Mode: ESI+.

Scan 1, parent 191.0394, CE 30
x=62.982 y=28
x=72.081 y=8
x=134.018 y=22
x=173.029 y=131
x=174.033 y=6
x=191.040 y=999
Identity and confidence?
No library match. No confident formula. Losses from the precursor: H2O to 173.029. Observed at 1.3 min.

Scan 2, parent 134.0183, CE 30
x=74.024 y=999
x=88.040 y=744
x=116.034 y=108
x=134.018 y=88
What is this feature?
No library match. No confident formula. The spectrum may be mixed. Observed at 1.3 min.

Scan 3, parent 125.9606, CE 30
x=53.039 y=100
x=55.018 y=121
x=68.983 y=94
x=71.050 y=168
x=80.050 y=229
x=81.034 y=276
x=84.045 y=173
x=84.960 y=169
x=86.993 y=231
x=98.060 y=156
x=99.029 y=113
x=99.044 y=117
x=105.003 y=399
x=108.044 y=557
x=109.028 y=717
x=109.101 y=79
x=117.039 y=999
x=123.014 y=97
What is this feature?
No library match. No confident formula. Observed at 1.0 min.

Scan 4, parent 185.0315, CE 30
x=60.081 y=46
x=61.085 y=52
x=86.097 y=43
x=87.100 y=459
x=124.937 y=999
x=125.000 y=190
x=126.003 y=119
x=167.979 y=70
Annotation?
Ion formula C5H10KN2O3+; adduct and structure open. Another ion of the same compound would help confirm this. Observed at 1.3 min.

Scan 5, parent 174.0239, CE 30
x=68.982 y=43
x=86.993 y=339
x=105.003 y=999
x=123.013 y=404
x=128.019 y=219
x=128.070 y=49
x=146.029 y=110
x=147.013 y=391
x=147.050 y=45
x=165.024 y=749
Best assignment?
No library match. No confident formula. Losses from the precursor: HCN to 147.013, CO to 146.029, CH2O2 to 128.019. Observed at 1.1 min.

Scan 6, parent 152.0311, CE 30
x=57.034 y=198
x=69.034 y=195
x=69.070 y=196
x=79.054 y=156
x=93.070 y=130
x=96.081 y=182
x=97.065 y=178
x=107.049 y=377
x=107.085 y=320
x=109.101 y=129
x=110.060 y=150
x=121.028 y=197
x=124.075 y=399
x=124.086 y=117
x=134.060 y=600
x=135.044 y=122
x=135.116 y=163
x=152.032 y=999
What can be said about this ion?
Ion formula C5H7NNaO3+; adduct and structure open. Another ion of the same compound would help confirm this. Observed at 1.3 min.

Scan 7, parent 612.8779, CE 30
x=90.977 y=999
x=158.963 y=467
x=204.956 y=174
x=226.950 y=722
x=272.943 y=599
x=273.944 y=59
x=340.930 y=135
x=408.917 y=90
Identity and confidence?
Reads as inorganic or metal-containing ion. Estimated probability 0.80. Observed at 1.2 min.

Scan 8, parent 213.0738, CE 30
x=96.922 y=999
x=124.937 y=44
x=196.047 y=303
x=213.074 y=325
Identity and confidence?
Ion formula C6H14KN4O2+; adduct and structure open. Another ion of the same compound would help confirm this. Some main peaks are unassigned, so the spectrum may be mixed. Observed at 1.3 min.

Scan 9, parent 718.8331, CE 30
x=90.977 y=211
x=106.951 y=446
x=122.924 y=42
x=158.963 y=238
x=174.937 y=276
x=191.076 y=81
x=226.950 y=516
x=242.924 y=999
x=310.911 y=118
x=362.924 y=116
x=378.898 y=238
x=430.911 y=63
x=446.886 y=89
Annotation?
Probably not a sample metabolite as such: salt cluster ion, C10H10O20Na10K+. Estimated probability 0.83. Observed at 1.2 min.

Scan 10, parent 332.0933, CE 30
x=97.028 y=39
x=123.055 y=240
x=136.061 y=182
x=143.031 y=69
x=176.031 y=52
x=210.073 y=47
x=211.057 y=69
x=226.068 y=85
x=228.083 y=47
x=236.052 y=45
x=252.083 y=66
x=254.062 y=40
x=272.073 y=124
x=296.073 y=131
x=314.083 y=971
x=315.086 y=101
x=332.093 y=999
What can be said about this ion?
Tentatively N-acetylneuraminate, CC(=O)NC1C(O)CC(O)(C(=O)O)OC1C(O)C(O)CO (C11H19NO9, [M+Na]+). Observed at 1.4 min.

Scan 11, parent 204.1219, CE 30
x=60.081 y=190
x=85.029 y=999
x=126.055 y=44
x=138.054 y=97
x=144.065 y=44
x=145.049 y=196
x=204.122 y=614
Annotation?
Tentatively Acetylcarnitine, CC(=O)OC(CC(=O)O)C[N+](C)(C)C or a related isomer (C9H18NO4, [M]+). Estimated probability 0.57. Observed at 1.4 min.
Peaks:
- 204.122: precursor
- 145.049: C6H9O4+ (loss of C3H9N)
- 144.065: C6H10NO3+ (loss of C3H8O)
- 138.054: C7H8NO2+ (loss of C2H10O2)
- 126.055: C6H8NO2+ (loss of C3H10O2)
- 85.029: C4H5O2+
- 60.081: C3H10N+
Possible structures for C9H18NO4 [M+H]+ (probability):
- Acetylcarnitine, CC(=O)OC(CC(=O)O)C[N+](C)(C)C: 0.30
- not listed: 0.70

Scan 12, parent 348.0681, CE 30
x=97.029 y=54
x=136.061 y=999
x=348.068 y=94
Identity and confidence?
Tentatively N-acetylneuraminate, CC(=O)NC1C(O)CC(O)(C(=O)O)OC1C(O)C(O)CO or a related isomer (C11H19NO9, [M+K]+). Another ion of the same compound would help confirm this. Estimated probability 0.56. Observed at 1.4 min.
Peaks:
- 348.068: precursor
- 136.061: C4H10NO4+
- 97.029: C5H5O2+

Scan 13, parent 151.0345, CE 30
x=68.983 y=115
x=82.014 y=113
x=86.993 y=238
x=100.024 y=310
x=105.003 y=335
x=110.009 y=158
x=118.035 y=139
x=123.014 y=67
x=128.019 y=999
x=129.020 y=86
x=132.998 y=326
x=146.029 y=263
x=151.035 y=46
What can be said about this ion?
Probably not a sample metabolite as such: magnesium adduct ion, MgC5H7N2O2+. Estimated probability 0.83. Observed at 1.1 min.

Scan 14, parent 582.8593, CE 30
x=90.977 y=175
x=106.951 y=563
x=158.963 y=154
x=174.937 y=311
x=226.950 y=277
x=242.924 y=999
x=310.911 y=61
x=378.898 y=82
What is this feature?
Reads as inorganic or metal-containing ion. Estimated probability 0.80. Observed at 1.2 min.

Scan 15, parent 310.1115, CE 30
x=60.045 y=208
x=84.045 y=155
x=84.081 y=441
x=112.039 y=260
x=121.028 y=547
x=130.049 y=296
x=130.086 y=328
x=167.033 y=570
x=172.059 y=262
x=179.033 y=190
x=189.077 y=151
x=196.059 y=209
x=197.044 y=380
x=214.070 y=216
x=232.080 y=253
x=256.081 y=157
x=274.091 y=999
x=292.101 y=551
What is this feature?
Tentatively N-acetylneuraminate, CC(=O)NC1C(O)CC(O)(C(=O)O)OC1C(O)C(O)CO (C11H19NO9, [M+H]+). Estimated probability 0.61. Observed at 1.4 min.
Peaks:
- 256.081: C11H14NO6+ (loss of 3 H2O)
- 214.070: C9H12NO5+ (loss of C2H8O4)
- 197.044: C9H9O5+
- 196.059: C9H10NO4+
- 179.033: C9H7O4+
- 172.059: C7H10NO4+
- 167.033: C8H7O4+
- 130.086: C6H12NO2+
- 130.049: C5H8NO3+
- 121.028: C7H5O2+
- 112.039: C5H6NO2+
- 84.081: C5H10N+
- 84.045: C4H6NO+
- 60.045: C2H6NO+
Possible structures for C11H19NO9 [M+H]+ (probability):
- N-acetylneuraminate, CC(=O)NC1C(O)CC(O)(C(=O)O)OC1C(O)C(O)CO: 0.61
- Aceneuramic acid, CC(=O)NC(C(O)CC(=O)C(=O)O)C(O)C(O)C(O)CO: 0.08
- CC(=O)NC(C(O)C(O)CO)C1OC(O)(C(=O)O)CC1O: 0.04
- CC(=O)NC1C(O)CC2(OC1C(O)C(O)CO)OC2(O)O: 0.03
- not listed: 0.24

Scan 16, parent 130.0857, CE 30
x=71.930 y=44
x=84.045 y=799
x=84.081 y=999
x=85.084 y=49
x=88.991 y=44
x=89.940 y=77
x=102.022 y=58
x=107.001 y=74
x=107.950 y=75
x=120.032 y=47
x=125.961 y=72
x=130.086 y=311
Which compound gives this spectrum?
Ion formula C6H12NO2+; adduct and structure open. This scan alone may not settle the call. Estimated probability 0.98. The spectrum may be mixed. Observed at 1.1 min.
Peaks:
- 130.086: precursor
- 84.081: C5H10N+ (loss of CH2O2)
- 84.045: C4H6NO+ (loss of C2H6O)

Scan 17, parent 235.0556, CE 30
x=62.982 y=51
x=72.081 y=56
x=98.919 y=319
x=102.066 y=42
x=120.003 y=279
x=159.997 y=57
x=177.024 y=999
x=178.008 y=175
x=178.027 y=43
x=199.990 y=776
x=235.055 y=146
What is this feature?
Ion formula C6H13KN4NaO2+; adduct and structure open. Another ion of the same compound would help confirm this. Some main peaks are unassigned, so the spectrum may be mixed. The spectrum may be mixed. Observed at 1.3 min.

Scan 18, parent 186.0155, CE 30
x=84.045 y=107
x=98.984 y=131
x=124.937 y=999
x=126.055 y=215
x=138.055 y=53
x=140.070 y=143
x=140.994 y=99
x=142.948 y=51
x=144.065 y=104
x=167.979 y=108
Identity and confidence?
Ion formula C5H9KNO4+; adduct and structure open. Another ion of the same compound would help confirm this. Some main peaks are unassigned, so the spectrum may be mixed. Observed at 1.3 min.

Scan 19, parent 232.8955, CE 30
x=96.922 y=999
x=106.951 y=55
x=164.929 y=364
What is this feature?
Probably not a sample metabolite as such: salt cluster ion, C2O2ClF3Na2K+. Estimated probability 0.96. Observed at 1.3 min.

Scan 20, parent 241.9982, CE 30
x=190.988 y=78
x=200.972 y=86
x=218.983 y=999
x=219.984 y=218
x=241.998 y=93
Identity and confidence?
Reads as inorganic or metal-containing ion. Estimated probability 0.80. Observed at 1.1 min.

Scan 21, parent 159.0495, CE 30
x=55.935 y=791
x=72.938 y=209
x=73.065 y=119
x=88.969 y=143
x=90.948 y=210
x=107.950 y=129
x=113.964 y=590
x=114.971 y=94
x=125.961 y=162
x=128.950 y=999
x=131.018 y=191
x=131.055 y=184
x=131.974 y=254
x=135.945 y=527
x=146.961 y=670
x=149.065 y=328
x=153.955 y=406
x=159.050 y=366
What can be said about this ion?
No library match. No confident formula. Low-mass fragments fit 73.065 C4H9O+. The spectrum may be mixed. Observed at 1.1 min.

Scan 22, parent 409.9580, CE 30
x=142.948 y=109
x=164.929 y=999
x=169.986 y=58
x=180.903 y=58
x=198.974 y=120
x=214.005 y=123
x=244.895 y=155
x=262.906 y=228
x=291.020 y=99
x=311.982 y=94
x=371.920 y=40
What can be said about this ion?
Reads as inorganic or metal-containing ion. Estimated probability 0.80. Observed at 1.4 min.

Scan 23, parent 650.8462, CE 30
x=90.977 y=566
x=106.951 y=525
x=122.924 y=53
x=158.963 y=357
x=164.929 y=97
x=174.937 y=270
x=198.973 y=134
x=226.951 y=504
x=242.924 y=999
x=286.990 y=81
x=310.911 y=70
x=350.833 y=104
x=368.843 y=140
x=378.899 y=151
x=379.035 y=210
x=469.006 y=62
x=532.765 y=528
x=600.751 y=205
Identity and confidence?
Reads as inorganic or metal-containing ion. Estimated probability 0.80. Observed at 1.2 min.

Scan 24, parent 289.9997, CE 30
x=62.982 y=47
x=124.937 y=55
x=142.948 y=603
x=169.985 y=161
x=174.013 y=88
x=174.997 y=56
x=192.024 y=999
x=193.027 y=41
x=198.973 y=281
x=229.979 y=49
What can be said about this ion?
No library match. Tentative formulas, best first: C6H14NO6P2S+ (69% of fragment height). Losses from the precursor: H3PO4 to 192.024. Observed at 1.3 min.

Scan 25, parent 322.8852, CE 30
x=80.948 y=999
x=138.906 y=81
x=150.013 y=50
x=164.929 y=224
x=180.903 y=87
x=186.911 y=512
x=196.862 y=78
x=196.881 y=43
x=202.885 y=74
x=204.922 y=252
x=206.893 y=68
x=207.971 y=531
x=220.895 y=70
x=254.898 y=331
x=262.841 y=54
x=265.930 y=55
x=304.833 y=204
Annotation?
Reads as inorganic or metal-containing ion. Estimated probability 0.65. The spectrum may be mixed. Observed at 1.2 min.

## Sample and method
Species: Homo sapiens
Time: 72 h pyruvate deprivation
Treatment: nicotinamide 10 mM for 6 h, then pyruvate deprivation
Strain: RKO
Method: positive mode, HSS T3 reversed phase
Material: colorectal cancer cells
Sample: genotype: wild-type
Title: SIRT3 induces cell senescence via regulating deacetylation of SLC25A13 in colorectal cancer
